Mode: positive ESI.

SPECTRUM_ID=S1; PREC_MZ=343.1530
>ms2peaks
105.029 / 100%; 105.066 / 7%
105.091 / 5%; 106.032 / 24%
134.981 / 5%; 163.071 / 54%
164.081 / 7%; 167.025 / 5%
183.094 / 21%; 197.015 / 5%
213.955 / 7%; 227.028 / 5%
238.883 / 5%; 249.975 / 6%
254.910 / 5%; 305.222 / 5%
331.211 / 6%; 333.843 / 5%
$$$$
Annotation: The ion is C20H23O5+. Some main peaks are unassigned, so the spectrum may be mixed. RT 130 s.

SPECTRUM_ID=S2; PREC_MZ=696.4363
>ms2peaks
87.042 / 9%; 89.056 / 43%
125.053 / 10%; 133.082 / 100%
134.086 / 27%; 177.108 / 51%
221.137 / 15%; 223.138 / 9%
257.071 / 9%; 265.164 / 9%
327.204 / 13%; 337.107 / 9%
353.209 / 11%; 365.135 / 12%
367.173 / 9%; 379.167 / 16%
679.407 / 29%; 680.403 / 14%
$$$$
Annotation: Best ion formula, uncertain: C30H66NO16+. Some main peaks are unassigned, so the spectrum may be mixed. RT 222 s.

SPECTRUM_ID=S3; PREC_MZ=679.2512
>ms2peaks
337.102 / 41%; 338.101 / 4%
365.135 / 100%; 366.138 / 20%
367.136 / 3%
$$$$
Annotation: Tentative formulas, best first: C26H44N2NaO17+, score 0.10. RT 3 s.

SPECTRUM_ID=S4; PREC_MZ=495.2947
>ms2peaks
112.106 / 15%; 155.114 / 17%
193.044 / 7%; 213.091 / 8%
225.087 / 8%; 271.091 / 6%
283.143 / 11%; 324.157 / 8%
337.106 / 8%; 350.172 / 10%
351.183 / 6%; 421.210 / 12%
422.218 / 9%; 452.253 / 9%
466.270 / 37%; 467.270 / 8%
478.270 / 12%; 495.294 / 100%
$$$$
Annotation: Precursor loses NH3 to 478.270. RT 189 s.

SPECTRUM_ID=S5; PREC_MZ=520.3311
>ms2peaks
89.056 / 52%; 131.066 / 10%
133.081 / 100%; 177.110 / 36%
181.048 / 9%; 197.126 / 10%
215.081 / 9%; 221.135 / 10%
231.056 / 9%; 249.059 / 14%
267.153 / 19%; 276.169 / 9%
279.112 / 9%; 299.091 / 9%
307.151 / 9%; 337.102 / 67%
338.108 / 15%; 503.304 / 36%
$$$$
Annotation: The ion is C22H50NO12+. A better scan would help confirm this. Some main peaks are unassigned, so the spectrum may be mixed. RT 205 s.

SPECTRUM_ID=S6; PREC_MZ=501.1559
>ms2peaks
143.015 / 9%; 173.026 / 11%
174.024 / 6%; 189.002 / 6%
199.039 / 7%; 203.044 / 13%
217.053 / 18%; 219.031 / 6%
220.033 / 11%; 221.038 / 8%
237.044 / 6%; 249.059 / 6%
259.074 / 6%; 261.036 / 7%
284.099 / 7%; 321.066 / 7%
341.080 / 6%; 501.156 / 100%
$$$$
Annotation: Best ion formula, uncertain: C20H30NaO13+. A better scan would help confirm this. RT 19 s.

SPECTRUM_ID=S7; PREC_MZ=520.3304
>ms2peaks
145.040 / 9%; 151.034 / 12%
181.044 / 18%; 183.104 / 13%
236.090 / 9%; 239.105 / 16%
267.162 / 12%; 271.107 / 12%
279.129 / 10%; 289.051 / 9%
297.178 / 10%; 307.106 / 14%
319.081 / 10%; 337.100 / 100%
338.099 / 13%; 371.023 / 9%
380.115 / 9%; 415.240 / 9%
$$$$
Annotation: The ion is C22H50NO12+. A better scan would help confirm this. Some main peaks are unassigned, so the spectrum may be mixed. RT 196 s.

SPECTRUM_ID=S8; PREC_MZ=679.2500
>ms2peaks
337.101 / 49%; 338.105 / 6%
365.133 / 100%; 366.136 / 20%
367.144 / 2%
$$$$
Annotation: Tentative formulas, best first: C38H40NaO10+, score 0.10. RT 2 s.

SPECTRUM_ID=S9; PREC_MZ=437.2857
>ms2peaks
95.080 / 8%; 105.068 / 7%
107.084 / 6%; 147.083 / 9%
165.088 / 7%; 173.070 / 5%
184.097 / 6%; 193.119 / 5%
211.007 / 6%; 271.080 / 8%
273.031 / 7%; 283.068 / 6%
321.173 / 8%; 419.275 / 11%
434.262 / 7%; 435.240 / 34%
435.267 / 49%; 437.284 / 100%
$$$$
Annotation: Precursor loses H2O to 419.275. By mass alone: 107.084 C8H11+. RT 278 s.

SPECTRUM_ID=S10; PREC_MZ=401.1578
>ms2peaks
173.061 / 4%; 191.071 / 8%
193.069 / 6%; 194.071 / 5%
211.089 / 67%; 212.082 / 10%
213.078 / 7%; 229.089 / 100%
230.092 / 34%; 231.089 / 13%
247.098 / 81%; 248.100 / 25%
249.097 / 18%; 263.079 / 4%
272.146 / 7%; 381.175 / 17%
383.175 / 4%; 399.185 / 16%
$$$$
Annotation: Best ion formula, uncertain: C22H25O7+. Another ion of the same compound would help confirm this. Some main peaks are unassigned, so the spectrum may be mixed. RT 234 s.

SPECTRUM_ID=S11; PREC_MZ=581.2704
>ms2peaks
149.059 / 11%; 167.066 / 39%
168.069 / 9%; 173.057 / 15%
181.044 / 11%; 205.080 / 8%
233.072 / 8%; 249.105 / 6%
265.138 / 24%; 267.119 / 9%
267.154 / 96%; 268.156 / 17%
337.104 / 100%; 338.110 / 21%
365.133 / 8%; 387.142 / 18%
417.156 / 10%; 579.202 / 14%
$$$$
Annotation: Best ion formula, uncertain: C31H42NaO9+. A better scan would help confirm this. Some main peaks are unassigned, so the spectrum may be mixed. RT 206 s.

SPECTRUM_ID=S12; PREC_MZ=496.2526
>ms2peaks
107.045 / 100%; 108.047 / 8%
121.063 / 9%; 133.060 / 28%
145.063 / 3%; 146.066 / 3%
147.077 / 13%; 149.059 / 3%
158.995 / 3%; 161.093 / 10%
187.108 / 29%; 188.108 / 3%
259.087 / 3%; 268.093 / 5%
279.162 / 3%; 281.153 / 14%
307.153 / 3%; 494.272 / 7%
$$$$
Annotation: The ion is C25H38NO9+. A better scan would help confirm this. Some main peaks are unassigned, so the spectrum may be mixed. RT 238 s.

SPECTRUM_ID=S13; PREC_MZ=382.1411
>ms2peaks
91.052 / 28%; 106.061 / 100%
107.066 / 21%; 114.033 / 39%
118.063 / 25%; 145.073 / 23%
146.056 / 30% [C4H8N3O3+]; 160.039 / 40% [C9H6NO2+]
173.068 / 42%; 178.086 / 30% [C10H12NO2+]
187.049 / 45% [C10H7N2O2+]; 200.034 / 45% [C11H6NO3+]
201.058 / 25% [C9H13O3S+]; 213.063 / 34% [C9H11NO5+•]
216.062 / 35%; 219.071 / 20% [C12H13NOS+•]
259.071 / 23% [C13H11N2O4+]; 333.088 / 21%
$$$$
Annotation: Best ion formula, uncertain: C17H24N3O5S+. RT 205 s.

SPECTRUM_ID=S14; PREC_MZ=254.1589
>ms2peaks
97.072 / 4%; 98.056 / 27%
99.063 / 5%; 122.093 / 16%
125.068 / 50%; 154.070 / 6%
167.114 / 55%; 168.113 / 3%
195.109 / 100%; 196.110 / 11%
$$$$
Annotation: Best ion formula, uncertain: C10H24NO6+. The call may need more than this one scan. RT 16 s.

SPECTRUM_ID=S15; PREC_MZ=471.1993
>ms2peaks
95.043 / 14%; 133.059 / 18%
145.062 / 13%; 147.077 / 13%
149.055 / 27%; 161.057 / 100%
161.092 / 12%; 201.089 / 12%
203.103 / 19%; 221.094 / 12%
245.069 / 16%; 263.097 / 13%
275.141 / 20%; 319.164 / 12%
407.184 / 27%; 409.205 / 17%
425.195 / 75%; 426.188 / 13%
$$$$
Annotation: Precursor loses CH2O2 to 425.195, CH2O2 + H2O to 407.184. RT 227 s.

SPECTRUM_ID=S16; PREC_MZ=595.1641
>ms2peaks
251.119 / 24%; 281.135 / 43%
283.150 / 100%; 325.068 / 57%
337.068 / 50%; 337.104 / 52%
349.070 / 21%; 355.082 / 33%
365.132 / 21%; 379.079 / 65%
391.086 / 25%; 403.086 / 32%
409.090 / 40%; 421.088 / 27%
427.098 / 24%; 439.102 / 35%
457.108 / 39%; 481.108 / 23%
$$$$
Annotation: Not annotated. RT 195 s.

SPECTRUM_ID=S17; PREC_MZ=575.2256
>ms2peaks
196.042 / 5%; 233.077 / 7% [C11H14NaO4+]
260.096 / 6%; 261.109 / 34% [C13H18NaO4+]
262.112 / 5%; 312.976 / 5%
316.940 / 7%; 320.845 / 5%
329.020 / 8%; 334.982 / 5%
337.105 / 100%; 338.110 / 29%
365.135 / 86% [C20H22NaO5+]; 366.131 / 10%
367.142 / 5%; 371.078 / 5%
385.416 / 5%; 419.928 / 6%
$$$$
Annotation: C31H36NaO9+; most likely C31H36O9 as [M+Na]+. No structure assigned. RT 75 s.

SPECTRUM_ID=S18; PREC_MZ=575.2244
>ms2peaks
261.107 / 34%; 262.111 / 5%
337.102 / 100% [C18H18NaO5+]; 338.106 / 17%
339.105 / 4%; 365.133 / 9%
366.137 / 2%
$$$$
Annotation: Best ion formula, uncertain: C31H36NaO9+. RT 282 s.

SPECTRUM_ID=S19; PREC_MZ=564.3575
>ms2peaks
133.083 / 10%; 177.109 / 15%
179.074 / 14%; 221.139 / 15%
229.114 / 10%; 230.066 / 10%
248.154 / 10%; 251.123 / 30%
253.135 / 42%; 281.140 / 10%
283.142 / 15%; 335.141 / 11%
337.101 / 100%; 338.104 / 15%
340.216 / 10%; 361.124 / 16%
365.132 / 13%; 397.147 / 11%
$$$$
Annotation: The ion is C24H54NO13+. A better scan would help confirm this. RT 199 s.

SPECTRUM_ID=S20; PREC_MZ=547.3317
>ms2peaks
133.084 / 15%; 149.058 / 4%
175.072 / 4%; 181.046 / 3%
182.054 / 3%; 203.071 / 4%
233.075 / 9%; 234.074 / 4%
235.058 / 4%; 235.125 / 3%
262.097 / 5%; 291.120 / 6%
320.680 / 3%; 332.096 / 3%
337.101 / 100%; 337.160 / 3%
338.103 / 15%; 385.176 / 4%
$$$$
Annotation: Best ion formula, uncertain: C24H51O13+. Another ion of the same compound would help confirm this. Some main peaks are unassigned, so the spectrum may be mixed. RT 210 s.

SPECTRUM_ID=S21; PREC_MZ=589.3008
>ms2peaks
97.020 / 4%; 109.058 / 4%
135.114 / 4%; 337.107 / 6% [C20H17O5+]
343.163 / 100% [C19H23N2O4+]; 344.168 / 8%
347.089 / 3%; 365.135 / 20% [C20H19N3O4+•]
397.123 / 4%; 422.168 / 27% [C23H24N3O5+]
423.161 / 4%; 464.220 / 5% [C31H30NO3+]
465.222 / 5%; 466.229 / 6%
467.235 / 6%; 503.199 / 8%
503.695 / 4%; 589.307 / 12% [precursor]
$$$$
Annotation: C33H41N4O6+; most likely C33H40N4O6 as [M+H]+. No structure assigned. Likely class: Tetrapyrroles and derivatives. RT 274 s.
Possible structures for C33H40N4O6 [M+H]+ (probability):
- C=CC1=C(C)C(CC2=NC(=Cc3[nH]c(CC4NC(=O)C(C)=C4CC)c(C)c3CCC(=O)O)C(CCC(=O)O)=C2C)NC1=O (43%)
- C=CC1=C(C)C(=O)NC1CC1=NC(=Cc2[nH]c(CC3NC(=O)C(CC)=C3C)c(C)c2CCC(=O)O)C(CCC(=O)O)=C1C (4%)
- not listed (53%)

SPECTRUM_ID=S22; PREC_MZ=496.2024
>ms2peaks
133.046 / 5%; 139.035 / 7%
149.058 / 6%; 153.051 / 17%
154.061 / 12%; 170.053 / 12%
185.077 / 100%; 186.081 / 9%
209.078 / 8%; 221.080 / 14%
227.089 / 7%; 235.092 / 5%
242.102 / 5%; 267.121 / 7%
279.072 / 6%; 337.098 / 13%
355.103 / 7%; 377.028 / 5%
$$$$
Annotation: Best ion formula, uncertain: C20H34NO13+. Some main peaks are unassigned, so the spectrum may be mixed. RT 176 s.

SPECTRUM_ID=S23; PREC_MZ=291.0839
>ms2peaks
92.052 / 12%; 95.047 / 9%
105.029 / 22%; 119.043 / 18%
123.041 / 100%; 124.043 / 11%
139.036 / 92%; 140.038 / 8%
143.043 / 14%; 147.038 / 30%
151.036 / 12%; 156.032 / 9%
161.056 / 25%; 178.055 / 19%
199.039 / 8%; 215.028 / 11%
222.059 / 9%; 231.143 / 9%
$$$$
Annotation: The ion is C15H15O6+. A better scan would help confirm this. Some main peaks are unassigned, so the spectrum may be mixed. RT 176 s.

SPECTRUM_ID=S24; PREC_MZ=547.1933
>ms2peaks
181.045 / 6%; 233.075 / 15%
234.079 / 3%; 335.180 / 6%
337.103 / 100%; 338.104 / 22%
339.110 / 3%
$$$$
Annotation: Tentative formulas, best first: C23H35N2O11S+, score 0.26. RT 244 s.

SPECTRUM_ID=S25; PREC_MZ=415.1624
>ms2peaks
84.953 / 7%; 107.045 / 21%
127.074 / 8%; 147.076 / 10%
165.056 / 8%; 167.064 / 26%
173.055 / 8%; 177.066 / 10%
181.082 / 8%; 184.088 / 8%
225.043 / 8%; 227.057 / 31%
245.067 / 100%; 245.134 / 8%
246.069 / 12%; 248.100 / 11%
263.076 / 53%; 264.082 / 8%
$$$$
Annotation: By mass alone: 173.055 C6H9N2O4+, 147.076 C5H11N2O3+. RT 237 s.

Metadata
Sample origin: Homo sapiens
MS platform: maXis
Study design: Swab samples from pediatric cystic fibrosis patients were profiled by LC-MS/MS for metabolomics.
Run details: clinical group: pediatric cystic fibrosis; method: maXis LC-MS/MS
Title: Pediatric CF samples
